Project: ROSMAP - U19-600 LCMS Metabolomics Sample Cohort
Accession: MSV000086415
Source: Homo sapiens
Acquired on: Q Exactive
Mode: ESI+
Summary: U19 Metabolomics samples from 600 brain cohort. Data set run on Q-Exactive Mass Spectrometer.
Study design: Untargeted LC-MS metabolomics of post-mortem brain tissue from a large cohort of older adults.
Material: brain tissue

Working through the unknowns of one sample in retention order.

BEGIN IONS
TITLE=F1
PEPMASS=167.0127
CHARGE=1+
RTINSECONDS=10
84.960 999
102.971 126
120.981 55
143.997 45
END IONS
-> Likely inorganic or metal-containing ion. Estimated probability 0.80.

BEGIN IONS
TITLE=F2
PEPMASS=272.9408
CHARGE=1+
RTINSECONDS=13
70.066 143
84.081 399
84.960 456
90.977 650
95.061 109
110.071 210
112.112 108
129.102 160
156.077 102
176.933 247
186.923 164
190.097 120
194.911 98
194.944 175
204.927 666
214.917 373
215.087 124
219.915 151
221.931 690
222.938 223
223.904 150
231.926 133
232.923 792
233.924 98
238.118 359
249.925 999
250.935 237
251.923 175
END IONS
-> Likely inorganic or metal-containing ion. Estimated probability 0.80.

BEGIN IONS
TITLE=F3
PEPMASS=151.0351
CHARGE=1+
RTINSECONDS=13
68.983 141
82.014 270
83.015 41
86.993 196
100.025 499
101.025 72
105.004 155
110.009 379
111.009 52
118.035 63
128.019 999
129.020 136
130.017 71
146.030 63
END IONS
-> Probably not a sample metabolite as such: magnesium adduct ion, MgC5H7N2O2+. Estimated probability 0.79.

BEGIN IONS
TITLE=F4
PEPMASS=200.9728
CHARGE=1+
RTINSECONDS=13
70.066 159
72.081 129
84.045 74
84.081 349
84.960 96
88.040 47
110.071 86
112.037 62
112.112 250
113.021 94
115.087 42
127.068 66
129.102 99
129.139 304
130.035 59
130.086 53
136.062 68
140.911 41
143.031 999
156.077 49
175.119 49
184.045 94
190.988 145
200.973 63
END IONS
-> No confident match or formula.

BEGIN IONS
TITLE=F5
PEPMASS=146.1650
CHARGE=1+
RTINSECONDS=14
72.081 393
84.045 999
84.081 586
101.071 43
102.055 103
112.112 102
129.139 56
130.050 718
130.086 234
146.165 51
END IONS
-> The ion is C7H20N3+. Much of the strong signal is not assigned to this ion.

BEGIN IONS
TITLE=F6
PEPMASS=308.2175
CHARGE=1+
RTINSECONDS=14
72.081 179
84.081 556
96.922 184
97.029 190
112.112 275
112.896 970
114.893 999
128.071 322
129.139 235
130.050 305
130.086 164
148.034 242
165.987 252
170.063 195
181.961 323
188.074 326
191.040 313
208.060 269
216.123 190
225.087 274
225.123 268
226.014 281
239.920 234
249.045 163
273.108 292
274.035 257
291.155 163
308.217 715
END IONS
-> Tentative composition C13H30N3O5+. Much of the strong signal is not assigned to this ion.

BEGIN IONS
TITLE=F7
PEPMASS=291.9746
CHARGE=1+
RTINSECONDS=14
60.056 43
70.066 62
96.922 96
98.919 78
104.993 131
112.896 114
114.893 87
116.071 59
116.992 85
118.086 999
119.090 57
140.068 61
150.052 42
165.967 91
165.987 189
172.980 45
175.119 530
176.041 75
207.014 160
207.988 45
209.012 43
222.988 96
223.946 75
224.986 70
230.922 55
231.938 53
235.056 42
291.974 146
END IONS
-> No confident match or formula.

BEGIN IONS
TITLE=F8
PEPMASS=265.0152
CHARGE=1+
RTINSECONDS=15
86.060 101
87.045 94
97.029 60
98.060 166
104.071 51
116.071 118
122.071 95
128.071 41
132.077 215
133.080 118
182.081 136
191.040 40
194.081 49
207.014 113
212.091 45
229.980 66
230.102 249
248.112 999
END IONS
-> Small ions: 97.029 C5H5O2+.

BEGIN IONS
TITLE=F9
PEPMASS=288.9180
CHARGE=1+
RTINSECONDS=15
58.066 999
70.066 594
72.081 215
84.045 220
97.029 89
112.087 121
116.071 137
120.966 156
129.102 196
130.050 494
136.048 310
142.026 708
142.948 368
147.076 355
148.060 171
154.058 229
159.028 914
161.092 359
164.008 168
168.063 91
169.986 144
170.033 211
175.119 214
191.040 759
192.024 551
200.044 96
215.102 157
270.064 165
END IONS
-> Likely inorganic or metal-containing ion. A better scan would help confirm this. Estimated probability 0.60.

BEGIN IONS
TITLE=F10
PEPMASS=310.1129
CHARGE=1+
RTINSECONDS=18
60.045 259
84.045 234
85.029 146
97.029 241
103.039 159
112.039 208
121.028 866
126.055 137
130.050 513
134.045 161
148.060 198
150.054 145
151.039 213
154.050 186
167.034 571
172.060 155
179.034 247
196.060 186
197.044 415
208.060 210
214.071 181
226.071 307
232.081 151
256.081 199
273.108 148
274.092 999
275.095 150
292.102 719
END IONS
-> Tentatively N-acetylneuraminate, CC(=O)NC1C(O)CC(O)(C(=O)O)OC1C(O)C(O)CO (C11H19NO9, [M+H]+). Class: Organooxygen compounds. Estimated probability 0.63.
Peaks:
- 292.102 C11H18NO8+ (H2O lost)
- 274.092 C11H16NO7+ (2 H2O lost)
- 256.081 C11H14NO6+ (3 H2O lost)
- 232.081 C9H14NO6+ (C2H6O3 lost)
- 226.071 C10H12NO5+ (CH8O4 lost)
- 214.071 C9H12NO5+ (C2H8O4 lost)
- 208.060 C10H10NO4+
- 197.044 C9H9O5+
- 196.060 C9H10NO4+
- 179.034 C9H7O4+
- 172.060 C7H10NO4+
- 167.034 C8H7O4+
- 154.050 C7H8NO3+
- 151.039 C8H7O3+
- 150.054 C8H8NO2+
- 148.060 C5H10NO4+
- 134.045 C4H8NO4+
- 130.050 C5H8NO3+
- 126.055 C6H8NO2+
- 121.028 C7H5O2+
- 112.039 C5H6NO2+
- 103.039 C4H7O3+
- 97.029 C5H5O2+
- 85.029 C4H5O2+
- 84.045 C4H6NO+
- 60.045 C2H6NO+
Chance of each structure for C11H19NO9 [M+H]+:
- N-acetylneuraminate, CC(=O)NC1C(O)CC(O)(C(=O)O)OC1C(O)C(O)CO: 0.63
- Aceneuramic acid, CC(=O)NC(C(O)CC(=O)C(=O)O)C(O)C(O)C(O)CO: 0.08
- CC(=O)NC(C(O)C(O)CO)C1OC(O)(C(=O)O)CC1O: 0.04
- CC(=O)NC1C(O)CC2(OC1C(O)C(O)CO)OC2(O)O: 0.03
- other: 0.22

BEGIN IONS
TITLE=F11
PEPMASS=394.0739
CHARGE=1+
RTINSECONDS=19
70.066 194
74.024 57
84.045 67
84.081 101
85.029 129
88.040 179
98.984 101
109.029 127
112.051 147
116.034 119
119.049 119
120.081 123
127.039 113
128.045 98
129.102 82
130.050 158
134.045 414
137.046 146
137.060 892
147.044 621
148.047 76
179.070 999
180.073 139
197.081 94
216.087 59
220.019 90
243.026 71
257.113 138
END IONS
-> Formula candidates: C13H12N7O8+ (score 0.52, explains 88%). If right, neutral C13H11N7O8, [M+H]+. Assuming C13H12N7O8+: fragments: 137.060 C8H9O2+, 137.046 C5H5N4O+, 130.050 C5H8NO3+, 128.045 C4H6N3O2+, 127.039 C6H7O3+, 119.049 C8H7O+, 116.034 C4H6NO3+, 112.051 C4H6N3O+, 109.029 C6H5O2+, 88.040 C3H6NO2+, 85.029 C4H5O2+, 84.045 C4H6NO+, 74.024 C2H4NO2+.

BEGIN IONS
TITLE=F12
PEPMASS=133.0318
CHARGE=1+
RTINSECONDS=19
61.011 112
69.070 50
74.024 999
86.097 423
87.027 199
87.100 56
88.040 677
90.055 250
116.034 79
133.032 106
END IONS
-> Neutral losses: CH2O2 to 87.027.

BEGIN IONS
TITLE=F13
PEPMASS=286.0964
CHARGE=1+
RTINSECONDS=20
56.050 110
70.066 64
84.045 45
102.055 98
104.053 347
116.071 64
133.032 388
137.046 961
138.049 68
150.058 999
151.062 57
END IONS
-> Formula candidates: C10H16N5O3S+ (score 0.65, explains 75%). If right, neutral C10H15N5O3S, [M+H]+. Assuming C10H16N5O3S+: fragment formulas: 150.058 C5H12NO2S+, 137.046 C5H5N4O+, 133.032 C5H9O2S+, 116.071 C5H10NO2+, 104.053 C4H10NS+, 102.055 C4H8NO2+, 84.045 C4H6NO+, 70.066 C4H8N+, 56.050 C3H6N+.

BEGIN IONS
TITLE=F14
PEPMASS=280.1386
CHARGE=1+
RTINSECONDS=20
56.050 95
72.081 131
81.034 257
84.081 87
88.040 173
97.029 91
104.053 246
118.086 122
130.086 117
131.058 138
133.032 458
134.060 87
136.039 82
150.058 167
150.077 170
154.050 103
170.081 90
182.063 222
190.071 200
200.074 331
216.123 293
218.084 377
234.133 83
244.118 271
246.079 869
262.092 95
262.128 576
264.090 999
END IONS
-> Tentative composition C11H22NO7+. Much of the strong signal is not assigned to this ion.

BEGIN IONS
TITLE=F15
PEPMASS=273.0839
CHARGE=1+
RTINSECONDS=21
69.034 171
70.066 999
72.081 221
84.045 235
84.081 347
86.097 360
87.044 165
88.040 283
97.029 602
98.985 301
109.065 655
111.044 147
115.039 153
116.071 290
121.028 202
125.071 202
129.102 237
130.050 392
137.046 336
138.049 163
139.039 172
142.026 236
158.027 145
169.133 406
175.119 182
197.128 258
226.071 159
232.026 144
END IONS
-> Tentative composition C10H9N8O2+. The call may need more than this one scan.

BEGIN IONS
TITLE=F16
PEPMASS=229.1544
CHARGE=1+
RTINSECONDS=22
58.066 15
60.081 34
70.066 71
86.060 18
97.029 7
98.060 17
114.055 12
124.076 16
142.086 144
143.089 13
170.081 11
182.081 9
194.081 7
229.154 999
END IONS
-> Likely Tmap, CC(C(=O)N1CCCC1C(=O)[O-])[N+](C)(C)C (C11H21N2O3, [M]+). Estimated probability 0.79.
Peaks:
- 229.154 C11H21N2O3+ precursor
- 170.081 C8H12NO3+ (C3H9N lost)
- 142.086 C7H12NO2+ (C4H9NO lost)
- 124.076 C7H10NO+
- 114.055 C5H8NO2+
- 98.060 C5H8NO+
- 97.029 C5H5O2+
- 86.060 C4H8NO+
- 70.066 C4H8N+ pyrrolinium (proline/pyrrolidine immonium)
- 60.081 C3H10N+ protonated trimethylamine
- 58.066 C3H8N+
Chance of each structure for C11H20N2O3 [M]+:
- Tmap, CC(C(=O)N1CCCC1C(=O)[O-])[N+](C)(C)C: 0.79
- other: 0.21

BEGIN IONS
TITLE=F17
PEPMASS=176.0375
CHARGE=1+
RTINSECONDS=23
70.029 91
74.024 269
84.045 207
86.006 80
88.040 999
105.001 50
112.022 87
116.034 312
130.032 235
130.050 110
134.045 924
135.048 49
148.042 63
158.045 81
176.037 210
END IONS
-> Tentative composition C6H10NO3S+. Estimated probability 0.75.
Peaks:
- 176.037 C6H10NO3S+ precursor
- 148.042 C5H10NO2S+ (CO lost)
- 130.050 C5H8NO3+ (CH2S lost)
- 130.032 C5H8NOS+ (CH2O2 lost)
- 116.034 C4H6NO3+ (C2H4S lost)
- 112.022 C5H6NS+ (CH2O2 + H2O lost)
- 105.001 C3H5O2S+ (C3H5NO lost)
- 88.040 C3H6NO2+ (C3H4OS lost)
- 86.006 C3H4NS+ (C3H6O3 lost)
- 84.045 C4H6NO+ (C2H4O2S lost)
- 74.024 C2H4NO2+
- 70.029 C3H4NO+

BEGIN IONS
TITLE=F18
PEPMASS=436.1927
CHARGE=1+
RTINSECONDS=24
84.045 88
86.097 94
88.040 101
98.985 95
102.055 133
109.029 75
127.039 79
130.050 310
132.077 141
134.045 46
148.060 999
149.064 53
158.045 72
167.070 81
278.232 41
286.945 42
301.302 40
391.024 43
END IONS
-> Formula candidates: C18H34N3O5S2+ (score 0.20, explains 72%). Small ions: 158.045 C6H8NO4+, 130.050 C5H8NO3+, 127.039 C6H7O3+, 109.029 C6H5O2+, 102.055 C4H8NO2+, 88.040 C3H6NO2+, 86.097 C5H12N+, 84.045 C4H6NO+.

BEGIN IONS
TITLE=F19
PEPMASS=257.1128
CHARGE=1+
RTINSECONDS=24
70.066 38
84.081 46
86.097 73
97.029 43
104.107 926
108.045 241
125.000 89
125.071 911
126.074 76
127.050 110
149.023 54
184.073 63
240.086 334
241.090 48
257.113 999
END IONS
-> Tentatively 1-(beta-Ribofuranosyl)-1,4-dihydronicotinamide, NC(=O)C1=CN(C2OC(CO)C(O)C2O)C=CC1 (C11H16N2O5, [M+H]+). Estimated probability 0.52.
Peaks:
- 257.113 C11H17N2O5+ precursor
- 240.086 C11H14NO5+ (NH3 lost)
- 149.023 C8H5O3+
- 127.050 C5H7N2O2+
- 125.071 C6H9N2O+
- 108.045 C6H6NO+
- 104.107 C5H14NO+
- 97.029 C5H5O2+
- 86.097 C5H12N+
- 84.081 C5H10N+
- 70.066 C4H8N+
Chance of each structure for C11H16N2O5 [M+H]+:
- 1-(beta-Ribofuranosyl)-1,4-dihydronicotinamide, NC(=O)C1=CN(C2OC(CO)C(O)C2O)C=CC1: 0.52
- O=C(NC1OC(CO)C(O)C1O)C1=CN=CCC1: 0.04
- other: 0.44
